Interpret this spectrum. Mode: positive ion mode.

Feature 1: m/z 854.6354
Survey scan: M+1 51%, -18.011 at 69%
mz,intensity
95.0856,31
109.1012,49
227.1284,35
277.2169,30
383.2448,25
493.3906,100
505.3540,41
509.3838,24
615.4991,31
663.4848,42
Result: By mass alone: 109.1012 C8H13+, 95.0856 C7H11+. Observed at 3.9 min. Collision energy 35.

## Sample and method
Source: Homo sapiens
Mass spectrometer: Obitrap ID-X Tribrid
Decomposition stage: Fresh
Time: 2-10 days (fresh, pre-placement)
Clinical group: deceased body donor
Method: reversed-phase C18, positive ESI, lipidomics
Material: tibial bone
Data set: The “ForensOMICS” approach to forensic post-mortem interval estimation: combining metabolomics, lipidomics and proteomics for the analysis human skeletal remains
